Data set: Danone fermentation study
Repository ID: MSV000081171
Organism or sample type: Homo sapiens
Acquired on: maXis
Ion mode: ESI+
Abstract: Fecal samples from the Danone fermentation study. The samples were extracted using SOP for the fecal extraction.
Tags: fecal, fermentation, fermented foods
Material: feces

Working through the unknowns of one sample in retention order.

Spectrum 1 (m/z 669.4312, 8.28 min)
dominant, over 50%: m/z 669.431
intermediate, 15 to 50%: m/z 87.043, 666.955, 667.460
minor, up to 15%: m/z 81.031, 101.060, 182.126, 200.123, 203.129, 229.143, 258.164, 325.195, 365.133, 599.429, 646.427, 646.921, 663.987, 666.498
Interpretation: By mass alone: 101.060 C5H9O2+, 87.043 C4H7O2+. No formula scored well. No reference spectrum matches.

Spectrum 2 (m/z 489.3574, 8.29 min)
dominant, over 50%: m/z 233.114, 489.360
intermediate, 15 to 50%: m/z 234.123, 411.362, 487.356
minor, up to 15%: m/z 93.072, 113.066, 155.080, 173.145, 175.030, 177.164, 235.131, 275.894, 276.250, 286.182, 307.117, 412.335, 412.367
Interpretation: Tentative composition C30H49O5+.

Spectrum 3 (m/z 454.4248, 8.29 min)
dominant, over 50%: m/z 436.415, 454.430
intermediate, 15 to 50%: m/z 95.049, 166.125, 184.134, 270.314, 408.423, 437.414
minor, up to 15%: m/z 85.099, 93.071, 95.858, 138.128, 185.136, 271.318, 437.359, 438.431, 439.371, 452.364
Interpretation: Losses from the precursor: H2O to 436.415. Candidate ion formulas, none certain: C28H56NO3+ (46% of fragment height). Top candidate: [M+H]+ of C28H55NO3. Assuming C28H56NO3+: peaks explained: 436.415 C28H54NO2+, 270.314 C18H40N+, 184.134 C10H18NO2+, 138.128 C9H16N+, 95.049 C6H7O+, 93.071 C7H9+. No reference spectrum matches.

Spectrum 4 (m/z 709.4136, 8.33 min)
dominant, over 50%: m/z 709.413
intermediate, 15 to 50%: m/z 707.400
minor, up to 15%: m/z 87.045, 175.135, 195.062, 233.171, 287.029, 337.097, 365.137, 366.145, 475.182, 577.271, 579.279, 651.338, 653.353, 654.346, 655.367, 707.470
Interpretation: Losses from the precursor: C4H8 to 653.353. By mass alone: 87.045 C4H7O2+. No formula scored well. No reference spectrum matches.

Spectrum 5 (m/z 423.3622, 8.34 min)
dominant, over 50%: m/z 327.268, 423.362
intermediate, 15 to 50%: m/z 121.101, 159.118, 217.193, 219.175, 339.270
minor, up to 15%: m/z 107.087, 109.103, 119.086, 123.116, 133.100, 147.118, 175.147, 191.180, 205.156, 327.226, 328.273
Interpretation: Likely formula C30H46O ([M+H]+, ion C30H47O+). Confidence 0.80.
Fragment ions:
- m/z 423.362 C30H47O+ (precursor)
- m/z 339.270 C24H35O+
- m/z 327.268 C23H35O+
- m/z 219.175 C15H23O+
- m/z 191.180 C14H23+
- m/z 159.118 C12H15+
- m/z 147.118 C11H15+
- m/z 133.100 C10H13+
- m/z 123.116 C9H15+
- m/z 121.101 C9H13+
- m/z 119.086 C9H11+

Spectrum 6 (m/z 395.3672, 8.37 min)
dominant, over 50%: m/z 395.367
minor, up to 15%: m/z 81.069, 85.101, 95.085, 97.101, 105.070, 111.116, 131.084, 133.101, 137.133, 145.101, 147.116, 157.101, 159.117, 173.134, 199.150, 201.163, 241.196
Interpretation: Tentative composition C29H47+. Likely class: Steroids and steroid derivatives. Confidence 0.88.
Possible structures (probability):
- Ikshusterol, CCC(CCC(C)C1CCC2C3C(O)C=C4CC(O)CCC4(C)C3CCC12C)C(C)C as [M+H-2H2O]+, p=0.19
- Stigmast-4-ene-3,6-diol, CCC(CCC(C)C1CCC2C3CC(O)C4=CC(O)CCC4(C)C3CCC12C)C(C)C as [M+H-2H2O]+, p=0.04
- CCC(CCC(C)C1CCC2C3C=CC4=CC=CCC4(C)C3CCC12C)C(C)C as [M+H]+, p=0.04
- not listed, p=0.73
Fragment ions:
- m/z 395.367 C29H47+ (precursor)
- m/z 241.196 C18H25+
- m/z 201.163 C15H21+
- m/z 159.117 C12H15+
- m/z 157.101 C12H13+
- m/z 147.116 C11H15+
- m/z 145.101 C11H13+
- m/z 137.133 C10H17+
- m/z 133.101 C10H13+
- m/z 111.116 C8H15+
- m/z 105.070 C8H9+
- m/z 97.101 C7H13+
- m/z 95.085 C7H11+
- m/z 85.101 C6H13+
- m/z 81.069 C6H9+

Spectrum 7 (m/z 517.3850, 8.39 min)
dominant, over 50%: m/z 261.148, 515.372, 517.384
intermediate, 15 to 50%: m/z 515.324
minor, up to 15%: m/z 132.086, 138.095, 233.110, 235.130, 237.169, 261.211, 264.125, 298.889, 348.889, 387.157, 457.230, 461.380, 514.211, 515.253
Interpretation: Ion formula C30H54NaO5+; adduct and structure open. A better scan would help confirm this.

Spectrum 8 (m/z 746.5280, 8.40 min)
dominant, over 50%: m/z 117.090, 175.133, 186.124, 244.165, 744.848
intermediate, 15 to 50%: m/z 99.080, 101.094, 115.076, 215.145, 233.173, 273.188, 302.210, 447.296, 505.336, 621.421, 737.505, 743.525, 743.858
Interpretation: By mass alone: 115.076 C6H11O2+. No formula scored well. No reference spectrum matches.

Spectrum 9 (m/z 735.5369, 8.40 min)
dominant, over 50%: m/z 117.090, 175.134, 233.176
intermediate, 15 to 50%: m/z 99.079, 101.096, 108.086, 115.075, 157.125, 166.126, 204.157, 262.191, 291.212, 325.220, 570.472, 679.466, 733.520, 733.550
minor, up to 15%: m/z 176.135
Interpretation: By mass alone: 101.096 C6H13O+. No formula scored well. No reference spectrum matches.

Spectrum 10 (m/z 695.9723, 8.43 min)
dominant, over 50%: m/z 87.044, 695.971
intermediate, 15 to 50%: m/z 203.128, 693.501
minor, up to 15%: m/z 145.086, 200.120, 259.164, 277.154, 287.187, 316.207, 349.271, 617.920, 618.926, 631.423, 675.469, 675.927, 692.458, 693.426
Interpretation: By mass alone: 145.086 C7H13O3+, 87.044 C4H7O2+. No formula scored well. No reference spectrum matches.

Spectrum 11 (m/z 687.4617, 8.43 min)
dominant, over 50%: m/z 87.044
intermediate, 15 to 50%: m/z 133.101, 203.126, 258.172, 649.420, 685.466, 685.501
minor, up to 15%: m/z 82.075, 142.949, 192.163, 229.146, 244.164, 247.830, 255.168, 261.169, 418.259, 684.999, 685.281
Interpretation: By mass alone: 133.101 C10H13+, 87.044 C4H7O2+. No formula scored well. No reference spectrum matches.

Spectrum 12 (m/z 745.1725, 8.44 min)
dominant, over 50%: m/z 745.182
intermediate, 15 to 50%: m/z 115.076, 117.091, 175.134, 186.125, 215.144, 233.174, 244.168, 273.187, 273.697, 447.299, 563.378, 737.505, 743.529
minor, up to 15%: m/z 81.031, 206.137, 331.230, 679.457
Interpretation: By mass alone: 115.076 C6H11O2+. Candidate ion formulas, none certain: C25H39N4O18P2+ (54% of fragment height). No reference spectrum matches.

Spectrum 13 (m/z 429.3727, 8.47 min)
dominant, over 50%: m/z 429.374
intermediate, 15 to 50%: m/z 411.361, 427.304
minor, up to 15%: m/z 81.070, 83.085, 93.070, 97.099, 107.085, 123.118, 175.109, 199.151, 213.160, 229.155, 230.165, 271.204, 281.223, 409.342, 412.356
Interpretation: Ion formula C29H49O2+; adduct and structure open.

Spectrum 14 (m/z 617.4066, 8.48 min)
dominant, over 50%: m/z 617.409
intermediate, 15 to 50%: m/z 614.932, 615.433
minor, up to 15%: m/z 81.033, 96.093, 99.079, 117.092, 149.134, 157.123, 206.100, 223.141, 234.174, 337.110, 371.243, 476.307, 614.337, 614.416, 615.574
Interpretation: Tentative composition C36H57O8+. A better scan would help confirm this.

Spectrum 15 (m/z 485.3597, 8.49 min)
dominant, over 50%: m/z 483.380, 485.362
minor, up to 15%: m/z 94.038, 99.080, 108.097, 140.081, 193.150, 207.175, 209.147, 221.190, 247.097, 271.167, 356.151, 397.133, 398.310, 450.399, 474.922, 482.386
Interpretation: Tentative composition C29H50NaO4+. Another ion of the same compound would help confirm this.

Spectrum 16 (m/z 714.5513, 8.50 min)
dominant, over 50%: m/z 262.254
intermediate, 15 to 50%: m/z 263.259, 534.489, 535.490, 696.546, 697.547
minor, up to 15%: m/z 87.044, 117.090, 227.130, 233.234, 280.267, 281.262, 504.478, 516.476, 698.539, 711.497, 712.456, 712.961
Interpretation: A weak lead: HexCer 34:2;O3, C40H75NO9, [M+H]+. Confidence 0.58.
Fragment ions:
- m/z 697.547 C40H75NO8+•
- m/z 534.489 C34H64NO3+
- m/z 516.476 C34H62NO2+
- m/z 504.478 C33H62NO2+
- m/z 262.254 C18H32N+
- m/z 117.090 C6H13O2+
- m/z 87.044 C4H7O2+

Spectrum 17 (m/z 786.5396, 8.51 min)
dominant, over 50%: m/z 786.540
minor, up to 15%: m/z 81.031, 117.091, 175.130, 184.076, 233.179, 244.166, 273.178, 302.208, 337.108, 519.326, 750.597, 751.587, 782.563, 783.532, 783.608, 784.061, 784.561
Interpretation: Tentative composition C46H77NO7P+. A better scan would help confirm this.

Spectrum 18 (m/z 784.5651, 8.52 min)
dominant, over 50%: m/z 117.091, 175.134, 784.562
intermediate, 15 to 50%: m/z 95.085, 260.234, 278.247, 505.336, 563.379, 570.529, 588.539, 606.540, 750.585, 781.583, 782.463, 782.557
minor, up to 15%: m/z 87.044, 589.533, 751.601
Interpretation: By mass alone: 117.091 C6H13O2+, 95.085 C7H11+, 87.044 C4H7O2+. No formula scored well. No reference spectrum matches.

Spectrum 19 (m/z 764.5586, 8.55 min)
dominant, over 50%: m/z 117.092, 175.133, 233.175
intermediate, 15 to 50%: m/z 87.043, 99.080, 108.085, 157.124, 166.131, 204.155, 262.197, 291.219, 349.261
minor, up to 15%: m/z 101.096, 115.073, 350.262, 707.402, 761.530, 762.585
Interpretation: A weak lead: PC 36:4, C44H80NO8P, [M+H-H2O]+. A better scan would help confirm this. Confidence 0.68.
Fragment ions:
- m/z 349.261 C21H35NO3+•
- m/z 291.219 C18H29NO2+•
- m/z 233.175 C12H25O4+
- m/z 175.133 C9H19O3+
- m/z 117.092 C6H13O2+
- m/z 101.096 C6H13O+
- m/z 99.080 C6H11O+

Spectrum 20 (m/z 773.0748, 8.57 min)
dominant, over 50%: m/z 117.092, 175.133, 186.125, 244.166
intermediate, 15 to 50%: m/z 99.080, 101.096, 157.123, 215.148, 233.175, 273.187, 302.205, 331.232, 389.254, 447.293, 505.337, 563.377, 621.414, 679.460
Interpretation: By mass alone: 157.123 C9H17O2+, 117.092 C6H13O2+. No formula scored well. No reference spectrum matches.

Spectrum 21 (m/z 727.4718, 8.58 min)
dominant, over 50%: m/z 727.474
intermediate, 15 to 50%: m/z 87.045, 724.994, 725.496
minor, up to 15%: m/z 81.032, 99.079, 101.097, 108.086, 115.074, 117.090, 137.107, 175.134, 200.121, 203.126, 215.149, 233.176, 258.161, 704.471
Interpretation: By mass alone: 137.107 C8H13N2+, 101.097 C6H13O+, 87.045 C4H7O2+. No formula scored well. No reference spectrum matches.

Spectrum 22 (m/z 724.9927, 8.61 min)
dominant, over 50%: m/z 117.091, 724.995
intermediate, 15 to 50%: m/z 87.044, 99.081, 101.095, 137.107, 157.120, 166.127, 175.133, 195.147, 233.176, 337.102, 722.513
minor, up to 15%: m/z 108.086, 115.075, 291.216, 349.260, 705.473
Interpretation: By mass alone: 137.107 C8H13N2+, 99.081 C6H11O+, 87.044 C4H7O2+. No formula scored well. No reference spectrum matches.

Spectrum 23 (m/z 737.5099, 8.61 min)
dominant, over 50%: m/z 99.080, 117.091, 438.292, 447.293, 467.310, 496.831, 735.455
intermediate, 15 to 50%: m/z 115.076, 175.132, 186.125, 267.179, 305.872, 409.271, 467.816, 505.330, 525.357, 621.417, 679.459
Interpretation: By mass alone: 115.076 C6H11O2+. No formula scored well. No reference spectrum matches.

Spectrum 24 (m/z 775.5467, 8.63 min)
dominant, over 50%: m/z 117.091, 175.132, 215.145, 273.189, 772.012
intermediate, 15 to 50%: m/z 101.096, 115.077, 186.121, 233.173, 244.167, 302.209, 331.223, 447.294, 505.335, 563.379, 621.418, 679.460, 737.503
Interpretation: No formula scored well. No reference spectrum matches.

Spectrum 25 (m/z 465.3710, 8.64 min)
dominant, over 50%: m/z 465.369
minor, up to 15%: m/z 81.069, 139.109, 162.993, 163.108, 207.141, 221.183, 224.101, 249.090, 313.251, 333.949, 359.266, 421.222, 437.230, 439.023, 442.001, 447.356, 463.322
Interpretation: Tentative composition C30H50NaO2+. A better scan would help confirm this.
